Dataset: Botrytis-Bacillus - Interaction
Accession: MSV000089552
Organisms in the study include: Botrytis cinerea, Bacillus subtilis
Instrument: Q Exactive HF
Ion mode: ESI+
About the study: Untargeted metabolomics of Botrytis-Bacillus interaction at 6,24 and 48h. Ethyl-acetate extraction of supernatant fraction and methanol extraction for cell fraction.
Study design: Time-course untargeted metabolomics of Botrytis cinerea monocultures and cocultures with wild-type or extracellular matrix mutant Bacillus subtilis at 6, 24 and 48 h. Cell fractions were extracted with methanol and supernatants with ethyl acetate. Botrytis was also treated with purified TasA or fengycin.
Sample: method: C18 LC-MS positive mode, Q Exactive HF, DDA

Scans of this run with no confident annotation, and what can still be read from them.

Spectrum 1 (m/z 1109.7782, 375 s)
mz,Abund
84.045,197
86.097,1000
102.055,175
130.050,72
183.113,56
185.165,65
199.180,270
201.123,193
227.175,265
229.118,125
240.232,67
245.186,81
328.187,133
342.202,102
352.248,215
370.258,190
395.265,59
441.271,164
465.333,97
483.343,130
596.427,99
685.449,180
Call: Likely formula C57H101N7O13 ([M+NH4]+, ion C57H105N8O13+).
Peak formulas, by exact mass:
  m/z 483.343 C26H47N2O6+
  m/z 465.333 C26H45N2O5+
  m/z 352.248 C20H34NO4+
  m/z 342.202 C16H28N3O5+
  m/z 328.187 C15H26N3O5+
  m/z 245.186 C12H25N2O3+
  m/z 240.232 C15H30NO+
  m/z 229.118 C10H17N2O4+
  m/z 227.175 C12H23N2O2+
  m/z 201.123 C9H17N2O3+
  m/z 199.180 C11H23N2O+
  m/z 185.165 C10H21N2O+
  m/z 183.113 C9H15N2O2+
  m/z 130.050 C5H8NO3+
  m/z 102.055 C4H8NO2+
  m/z 86.097 C5H12N+
  m/z 84.045 C4H6NO+

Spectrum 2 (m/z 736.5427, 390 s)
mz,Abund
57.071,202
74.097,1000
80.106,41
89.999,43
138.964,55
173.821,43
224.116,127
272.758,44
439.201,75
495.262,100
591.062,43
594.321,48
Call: Best ion formula, uncertain: C51H71NNaO+. A better scan would help confirm this.
Peak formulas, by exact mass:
  m/z 74.097 C4H12N+
  m/z 57.071 C4H9+

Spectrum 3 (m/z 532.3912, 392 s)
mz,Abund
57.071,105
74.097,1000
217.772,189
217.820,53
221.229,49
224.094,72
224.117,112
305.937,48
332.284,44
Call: Composition C32H55NO3P+; not identified further. Class: Benzene and substituted derivatives. A better scan would help confirm this.
Peak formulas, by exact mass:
  m/z 57.071 C4H9+

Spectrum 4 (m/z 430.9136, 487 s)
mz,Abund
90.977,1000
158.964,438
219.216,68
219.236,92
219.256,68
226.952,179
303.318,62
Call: Likely salt cluster ion: C6H6O12Na7+.

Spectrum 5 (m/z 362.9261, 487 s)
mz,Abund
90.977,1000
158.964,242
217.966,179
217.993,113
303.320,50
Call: Likely inorganic or metal-containing ion.

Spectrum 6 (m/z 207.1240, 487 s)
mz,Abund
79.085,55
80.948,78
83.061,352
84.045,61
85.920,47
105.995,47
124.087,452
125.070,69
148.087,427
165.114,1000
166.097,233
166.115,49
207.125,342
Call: Likely formula C10H14N4O ([M+H]+, ion C10H15N4O+).
Peak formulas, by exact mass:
  m/z 207.125 C10H15N4O+ (precursor)
  m/z 166.097 C8H12N3O+ loss of C2H3N
  m/z 165.114 C8H13N4+ loss of C2H2O
  m/z 148.087 C8H10N3+ loss of C2H5NO
  m/z 125.070 C6H9N2O+ loss of C4H6N2
  m/z 124.087 C6H10N3+ loss of C4H5NO
  m/z 84.045 C4H6NO+ loss of C6H9N3
  m/z 83.061 C4H7N2+ loss of C6H8N2O

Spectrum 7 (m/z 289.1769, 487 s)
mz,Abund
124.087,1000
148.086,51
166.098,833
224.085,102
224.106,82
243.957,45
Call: Likely formula C14H20N6O ([M+H]+, ion C14H21N6O+).
Peak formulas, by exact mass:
  m/z 166.098 C8H12N3O+ loss of C6H9N3
  m/z 124.087 C6H10N3+ loss of C8H11N3O

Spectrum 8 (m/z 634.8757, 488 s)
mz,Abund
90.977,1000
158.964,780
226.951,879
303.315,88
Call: Likely inorganic or metal-containing ion.

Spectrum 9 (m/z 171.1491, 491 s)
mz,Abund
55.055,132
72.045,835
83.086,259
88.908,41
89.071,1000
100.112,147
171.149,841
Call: Likely formula C9H18N2O ([M+H]+, ion C9H19N2O+).
Peak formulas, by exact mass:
  m/z 171.149 C9H19N2O+ (precursor)
  m/z 100.112 C6H14N+ loss of C3H5NO
  m/z 89.071 C3H9N2O+ loss of C6H10
  m/z 83.086 C6H11+ loss of C3H8N2O
  m/z 72.045 C3H6NO+ loss of C6H13N
  m/z 55.055 C4H7+ loss of C5H12N2O
Possible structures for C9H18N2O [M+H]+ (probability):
  3-Cyclohexyl-1,1-dimethylurea, CN(C)C(=O)NC1CCCCC1 (28%)
  something else (72%)

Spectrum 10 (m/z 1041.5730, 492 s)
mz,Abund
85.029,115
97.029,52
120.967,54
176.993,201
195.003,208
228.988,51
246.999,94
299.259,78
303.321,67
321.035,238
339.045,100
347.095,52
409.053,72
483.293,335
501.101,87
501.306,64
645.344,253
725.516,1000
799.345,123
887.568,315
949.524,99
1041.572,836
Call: Fragments with one fitting formula: 97.029 C5H5O2+, 85.029 C4H5O2+.

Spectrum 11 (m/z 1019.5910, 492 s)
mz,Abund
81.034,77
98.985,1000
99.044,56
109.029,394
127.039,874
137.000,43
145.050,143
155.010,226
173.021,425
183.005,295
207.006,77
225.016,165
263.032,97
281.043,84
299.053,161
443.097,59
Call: Fragments with one fitting formula: 127.039 C6H7O3+, 109.029 C6H5O2+, 99.044 C5H7O2+, 81.034 C5H5O+.

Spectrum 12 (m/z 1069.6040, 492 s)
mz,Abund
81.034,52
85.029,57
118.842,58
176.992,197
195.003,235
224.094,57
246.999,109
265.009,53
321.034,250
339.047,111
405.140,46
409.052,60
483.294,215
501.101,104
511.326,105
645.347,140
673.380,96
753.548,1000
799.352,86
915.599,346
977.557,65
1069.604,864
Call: Best ion formula, uncertain: C50H95NaO20P+.
Peak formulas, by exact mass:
  m/z 1069.604 C50H95NaO20P+ (precursor)
  m/z 977.557 C47H87NaO17P+ loss of C3H8O3
  m/z 915.599 C49H88O13P+ loss of CH7NaO7
  m/z 799.352 C33H61NaO18P+
  m/z 753.548 C41H78NaO10+
  m/z 483.294 C24H44NaO8+
  m/z 409.052 C12H19NaO12P+
  m/z 339.047 C9H17NaO10P+
  m/z 265.009 C6H11NaO8P+
  m/z 195.003 C3H9NaO6P+
  m/z 176.992 C3H7NaO5P+
  m/z 85.029 C4H5O2+
  m/z 81.034 C5H5O+

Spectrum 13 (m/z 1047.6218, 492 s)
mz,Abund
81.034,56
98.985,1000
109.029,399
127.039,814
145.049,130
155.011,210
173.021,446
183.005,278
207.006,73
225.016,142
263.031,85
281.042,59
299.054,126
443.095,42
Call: Best ion formula, uncertain: C50H96O20P+.
Peak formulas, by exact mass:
  m/z 443.095 C15H24O13P+
  m/z 299.054 C9H16O9P+
  m/z 281.042 C9H14O8P+
  m/z 225.016 C6H10O7P+
  m/z 207.006 C6H8O6P+
  m/z 183.005 C4H8O6P+
  m/z 173.021 C3H10O6P+
  m/z 155.011 C3H8O5P+
  m/z 145.049 C6H9O4+
  m/z 127.039 C6H7O3+
  m/z 109.029 C6H5O2+
  m/z 98.985 H4O4P+
  m/z 81.034 C5H5O+

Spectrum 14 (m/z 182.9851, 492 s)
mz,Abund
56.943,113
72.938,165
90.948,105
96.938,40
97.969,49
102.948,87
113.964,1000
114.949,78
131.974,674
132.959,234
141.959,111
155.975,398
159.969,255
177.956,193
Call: Likely inorganic or metal-containing ion.

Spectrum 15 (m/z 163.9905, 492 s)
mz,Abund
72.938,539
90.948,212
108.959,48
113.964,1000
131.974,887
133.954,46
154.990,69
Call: Likely inorganic or metal-containing ion.
